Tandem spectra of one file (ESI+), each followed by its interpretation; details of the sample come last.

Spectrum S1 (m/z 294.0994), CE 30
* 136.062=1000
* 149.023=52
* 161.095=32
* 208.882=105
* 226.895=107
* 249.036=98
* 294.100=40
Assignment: Best ion formula, uncertain: C11H18NO8+. The selected precursor is its M+2 isotope peak. It comes off at 2.6 min.

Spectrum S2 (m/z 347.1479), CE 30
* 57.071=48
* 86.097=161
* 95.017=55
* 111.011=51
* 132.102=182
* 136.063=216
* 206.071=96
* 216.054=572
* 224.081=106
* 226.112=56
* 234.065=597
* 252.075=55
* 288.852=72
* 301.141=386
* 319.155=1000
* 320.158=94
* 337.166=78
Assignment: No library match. No confident formula. Neutral losses: CO to 319.155. By mass alone: 136.063 C5H6N5+, 132.102 C6H14NO2+, 86.097 C5H12N+. It comes off at 2.7 min.

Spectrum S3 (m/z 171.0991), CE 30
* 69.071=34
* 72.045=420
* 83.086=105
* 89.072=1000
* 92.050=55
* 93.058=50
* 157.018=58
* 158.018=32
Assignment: Ion formula C12H12N+; adduct and structure open. The selected precursor is its M+1 isotope peak. It comes off at 2.8 min.

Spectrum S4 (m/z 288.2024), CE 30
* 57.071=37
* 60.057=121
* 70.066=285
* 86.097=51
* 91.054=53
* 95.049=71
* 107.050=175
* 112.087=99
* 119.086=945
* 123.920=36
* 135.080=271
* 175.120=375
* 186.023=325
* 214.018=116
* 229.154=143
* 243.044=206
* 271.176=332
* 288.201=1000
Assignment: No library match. No confident formula. By mass alone: 112.087 C5H10N3+, 86.097 C5H12N+. It comes off at 2.8 min.

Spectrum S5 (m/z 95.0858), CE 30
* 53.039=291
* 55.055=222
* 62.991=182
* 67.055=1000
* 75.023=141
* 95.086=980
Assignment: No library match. No confident formula. Neutral losses: C2H4 to 67.055, C3H6 to 53.039. It comes off at 2.8 min.

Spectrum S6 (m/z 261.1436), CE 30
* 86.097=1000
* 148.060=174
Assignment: Tentatively 2-[[(2S)-2-aminohexanoyl]amino]pentanedioic acid, CCCCC(N)C(=O)NC(CCC(=O)O)C(=O)O or a related isomer (C11H20N2O5, [M+H]+). Class: Carboxylic acids and derivatives. (p = 0.53). It comes off at 2.9 min.
Peak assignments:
86.097: C5H12N+
148.060: C5H10NO4+

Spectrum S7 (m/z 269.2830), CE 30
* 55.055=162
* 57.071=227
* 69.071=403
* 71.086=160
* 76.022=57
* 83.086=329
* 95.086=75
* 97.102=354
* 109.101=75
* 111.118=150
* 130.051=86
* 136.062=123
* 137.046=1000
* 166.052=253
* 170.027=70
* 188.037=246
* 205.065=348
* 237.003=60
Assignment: Best ion formula, uncertain: C18H37O+. Much of the strong signal is not assigned to this ion. It comes off at 3.1 min.

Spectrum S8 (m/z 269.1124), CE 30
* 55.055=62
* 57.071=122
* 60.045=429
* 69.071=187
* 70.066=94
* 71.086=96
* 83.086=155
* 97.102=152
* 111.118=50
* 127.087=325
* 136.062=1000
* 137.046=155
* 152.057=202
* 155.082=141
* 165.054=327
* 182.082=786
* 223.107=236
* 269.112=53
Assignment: Best ion formula, uncertain: C12H17N2O5+. (p = 0.51). It comes off at 3.2 min.
Peak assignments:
55.055: C4H7+
57.071: C4H9+
60.045: C2H6NO+
69.071: C5H9+
70.066: C4H8N+
71.086: C5H11+
83.086: C6H11+
97.102: C7H13+
111.118: C8H15+
127.087: C6H11N2O+
155.082: C7H11N2O2+
165.054: C9H9O3+
182.082: C9H12NO3+
269.112: C12H17N2O5+ (precursor)

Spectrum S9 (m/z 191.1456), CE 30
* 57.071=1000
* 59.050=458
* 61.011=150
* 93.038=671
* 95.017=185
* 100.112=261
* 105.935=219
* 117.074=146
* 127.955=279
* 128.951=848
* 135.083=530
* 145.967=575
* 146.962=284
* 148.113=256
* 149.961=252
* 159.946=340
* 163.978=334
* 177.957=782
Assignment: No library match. No confident formula. Neutral losses: C4H8 to 135.083. It comes off at 3.3 min.

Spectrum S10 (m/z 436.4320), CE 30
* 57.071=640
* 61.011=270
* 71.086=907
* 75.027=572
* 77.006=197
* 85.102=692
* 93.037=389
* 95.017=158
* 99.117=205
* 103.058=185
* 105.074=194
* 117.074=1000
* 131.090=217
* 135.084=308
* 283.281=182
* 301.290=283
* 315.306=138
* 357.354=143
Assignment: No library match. No confident formula. By mass alone: 99.117 C7H15+, 85.102 C6H13+, 71.086 C5H11+. It comes off at 3.4 min.

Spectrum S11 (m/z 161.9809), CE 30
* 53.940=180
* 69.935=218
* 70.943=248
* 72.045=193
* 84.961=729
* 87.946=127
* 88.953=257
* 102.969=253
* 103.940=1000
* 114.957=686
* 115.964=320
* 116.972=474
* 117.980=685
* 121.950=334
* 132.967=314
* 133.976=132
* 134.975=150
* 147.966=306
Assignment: Reads as inorganic or metal-containing ion. (p = 0.80). It comes off at 3.4 min.

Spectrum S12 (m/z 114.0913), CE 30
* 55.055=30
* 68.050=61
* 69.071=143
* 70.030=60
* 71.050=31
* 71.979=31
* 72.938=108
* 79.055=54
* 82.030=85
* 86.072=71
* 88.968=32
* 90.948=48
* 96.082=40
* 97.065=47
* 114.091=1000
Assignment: [M+H]+ of C6H11NO, probably Caprolactam, OC1=NCCCCC1. (p = 0.75). It comes off at 3.4 min.
Peak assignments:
55.055: C4H7+
68.050: C4H6N+
69.071: C5H9+
70.030: C3H4NO+
71.050: C4H7O+
79.055: C6H7+
96.082: C6H10N+
97.065: C6H9O+
114.091: C6H12NO+ (precursor)
Possible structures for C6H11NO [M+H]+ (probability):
Caprolactam, OC1=NCCCCC1, p=0.75
none of these, p=0.25

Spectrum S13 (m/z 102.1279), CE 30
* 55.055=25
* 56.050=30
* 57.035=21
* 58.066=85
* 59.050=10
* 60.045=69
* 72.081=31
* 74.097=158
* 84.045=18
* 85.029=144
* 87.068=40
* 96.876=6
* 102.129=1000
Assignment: C6H16N+; most likely C6H15N as [M+H]+. No structure assigned. It comes off at 3.5 min.

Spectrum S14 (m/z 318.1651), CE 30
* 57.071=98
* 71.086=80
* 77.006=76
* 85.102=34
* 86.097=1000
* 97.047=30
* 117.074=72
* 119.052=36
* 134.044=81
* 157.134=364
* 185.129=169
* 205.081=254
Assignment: C13H24N3O6+; most likely C13H23N3O6 as [M+H]+. No structure assigned. (p = 0.77). It comes off at 3.6 min.
Peak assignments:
57.071: C4H9+
71.086: C5H11+
86.097: C5H12N+
157.134: C8H17N2O+
185.129: C9H17N2O2+
Possible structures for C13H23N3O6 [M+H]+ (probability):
Ile-Ala-Asp, CCC(C)C(N)C(=O)NC(C)C(=O)NC(CC(=O)O)C(=O)O, p=0.17
Leu-Ala-Asp, CC(C)CC(N)C(=O)NC(C)C(=O)NC(CC(=O)O)C(=O)O, p=0.16
Ile-Asp-Ala, CCC(C)C(N)C(=O)NC(CC(=O)O)C(=O)NC(C)C(=O)O, p=0.09
Ala-Ile-Asp, CCC(C)C(NC(=O)C(C)N)C(=O)NC(CC(=O)O)C(=O)O, p=0.08
Leu-Asp-Ala, CC(C)CC(N)C(=O)NC(CC(=O)O)C(=O)NC(C)C(=O)O, p=0.04
none of these, p=0.46

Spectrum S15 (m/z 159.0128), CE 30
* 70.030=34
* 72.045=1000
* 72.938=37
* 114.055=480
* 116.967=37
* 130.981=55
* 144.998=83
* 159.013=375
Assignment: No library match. No confident formula. It comes off at 3.6 min.

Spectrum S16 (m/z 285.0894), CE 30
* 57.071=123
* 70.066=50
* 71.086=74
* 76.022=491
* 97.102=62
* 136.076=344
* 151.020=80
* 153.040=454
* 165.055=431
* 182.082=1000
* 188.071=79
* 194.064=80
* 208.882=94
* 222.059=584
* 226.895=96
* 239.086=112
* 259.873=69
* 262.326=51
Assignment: Tentatively cysteyltyrosine, NC(CS)C(=O)NC(Cc1ccc(O)cc1)C(=O)O or a related isomer (C12H16N2O4S, [M+H]+). Class: Carboxylic acids and derivatives. (p = 0.66). It comes off at 3.7 min.
Peak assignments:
57.071: C4H9+
70.066: C4H8N+
71.086: C5H11+
76.022: C2H6NS+
97.102: C7H13+
136.076: C8H10NO+
165.055: C9H9O3+
182.082: C9H12NO3+
188.071: C11H10NO2+
194.064: C10H12NOS+
222.059: C11H12NO2S+
239.086: C11H15N2O2S+
Possible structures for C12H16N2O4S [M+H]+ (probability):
cysteyltyrosine, NC(CS)C(=O)NC(Cc1ccc(O)cc1)C(=O)O, p=0.66
none of these, p=0.34

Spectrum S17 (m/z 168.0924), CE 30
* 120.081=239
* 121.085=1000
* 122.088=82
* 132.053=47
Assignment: Best ion formula, uncertain: C9H12NO2+. The selected precursor is its M+2 isotope peak. It comes off at 4.0 min.

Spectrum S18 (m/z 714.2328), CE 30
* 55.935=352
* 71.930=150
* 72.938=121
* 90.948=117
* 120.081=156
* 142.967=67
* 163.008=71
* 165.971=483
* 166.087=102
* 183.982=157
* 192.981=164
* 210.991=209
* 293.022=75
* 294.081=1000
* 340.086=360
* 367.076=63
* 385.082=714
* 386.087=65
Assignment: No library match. No confident formula. By mass alone: 166.087 C9H12NO2+, 120.081 C8H10N+. It comes off at 4.0 min.

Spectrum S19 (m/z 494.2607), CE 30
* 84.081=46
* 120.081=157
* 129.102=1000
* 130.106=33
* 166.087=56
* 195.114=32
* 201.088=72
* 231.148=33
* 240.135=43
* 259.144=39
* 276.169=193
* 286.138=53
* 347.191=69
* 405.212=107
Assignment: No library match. No confident formula. By mass alone: 166.087 C9H12NO2+, 129.102 C6H13N2O+, 120.081 C8H10N+. It comes off at 4.0 min.

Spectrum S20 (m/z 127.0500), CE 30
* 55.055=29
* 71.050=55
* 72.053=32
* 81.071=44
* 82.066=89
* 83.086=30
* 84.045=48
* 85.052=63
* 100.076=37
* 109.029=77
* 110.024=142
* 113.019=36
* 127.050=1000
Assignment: C5H7N2O2+; most likely C5H6N2O2 as [M+H]+. No structure assigned. It comes off at 4.0 min.

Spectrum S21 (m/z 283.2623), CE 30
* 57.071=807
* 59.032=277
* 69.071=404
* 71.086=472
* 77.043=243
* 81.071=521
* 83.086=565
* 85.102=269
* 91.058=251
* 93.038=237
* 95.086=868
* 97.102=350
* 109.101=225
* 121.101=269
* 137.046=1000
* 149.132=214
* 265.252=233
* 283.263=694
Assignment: Ion formula C18H35O2+; adduct and structure open. Class: Fatty Acyls. (p = 1.00). It comes off at 4.1 min.
Peak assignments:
57.071: C4H9+
69.071: C5H9+
71.086: C5H11+
81.071: C6H9+
83.086: C6H11+
85.102: C6H13+
95.086: C7H11+
97.102: C7H13+
109.101: C8H13+
121.101: C9H13+
149.132: C11H17+
283.263: C18H35O2+ (precursor)

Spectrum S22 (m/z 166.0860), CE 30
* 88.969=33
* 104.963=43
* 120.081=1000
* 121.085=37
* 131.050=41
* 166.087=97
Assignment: [M+H]+ of C9H11NO2, probably Phenylalanine, NC(Cc1ccccc1)C(=O)O. This scan alone may not settle the call. (p = 0.82). It comes off at 4.1 min.
Peak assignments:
120.081: C8H10N+ phenylalanine immonium
131.050: C9H7O+
166.087: C9H12NO2+ (precursor)
Possible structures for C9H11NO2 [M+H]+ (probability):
Phenylalanine, NC(Cc1ccccc1)C(=O)O, p=0.82
none of these, p=0.18

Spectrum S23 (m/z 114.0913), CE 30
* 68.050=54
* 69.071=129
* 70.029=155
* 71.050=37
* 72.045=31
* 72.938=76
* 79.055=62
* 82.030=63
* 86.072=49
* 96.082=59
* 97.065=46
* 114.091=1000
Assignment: [M+H]+ of C6H11NO, probably Caprolactam, OC1=NCCCCC1. (p = 0.74). It comes off at 4.2 min.
Peak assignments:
68.050: C4H6N+
69.071: C5H9+
70.029: C3H4NO+
71.050: C4H7O+
72.045: C3H6NO+
79.055: C6H7+
96.082: C6H10N+
97.065: C6H9O+
114.091: C6H12NO+ (precursor)
Possible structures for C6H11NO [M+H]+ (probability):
Caprolactam, OC1=NCCCCC1, p=0.74
none of these, p=0.26

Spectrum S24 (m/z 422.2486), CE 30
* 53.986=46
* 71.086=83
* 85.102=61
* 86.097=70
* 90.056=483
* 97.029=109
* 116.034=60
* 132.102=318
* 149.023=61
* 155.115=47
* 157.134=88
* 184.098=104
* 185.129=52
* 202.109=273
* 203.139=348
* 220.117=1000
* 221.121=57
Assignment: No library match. No confident formula. By mass alone: 157.134 C8H17N2O+, 132.102 C6H14NO2+, 116.034 C4H6NO3+, 97.029 C5H5O2+, 90.056 C3H8NO2+, 86.097 C5H12N+, 85.102 C6H13+, 71.086 C5H11+. It comes off at 4.5 min.

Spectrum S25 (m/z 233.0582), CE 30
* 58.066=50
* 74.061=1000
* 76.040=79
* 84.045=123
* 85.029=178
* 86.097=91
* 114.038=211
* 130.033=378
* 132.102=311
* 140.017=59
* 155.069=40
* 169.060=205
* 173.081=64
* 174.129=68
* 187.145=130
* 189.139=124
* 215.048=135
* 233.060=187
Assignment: Best ion formula, uncertain: C8H13N2O4S+. (p = 0.70). It comes off at 4.6 min.
Peak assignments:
58.066: C3H8N+
74.061: C3H8NO+
76.040: C2H6NO2+
84.045: C4H6NO+
85.029: C4H5O2+
86.097: C5H12N+
114.038: C5H8NS+
130.033: C5H8NOS+
140.017: C6H6NOS+
173.081: C8H13O4+
233.060: C8H13N2O4S+ (precursor)

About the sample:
Source: Homo sapiens
Mass spectrometer: Agilent 6545 QTOF
Extract: 80% methanol
Strain: MDA-MB-231
Material: breast cancer cells
Genotype: KDM2B knockdown (shKDM2B)
This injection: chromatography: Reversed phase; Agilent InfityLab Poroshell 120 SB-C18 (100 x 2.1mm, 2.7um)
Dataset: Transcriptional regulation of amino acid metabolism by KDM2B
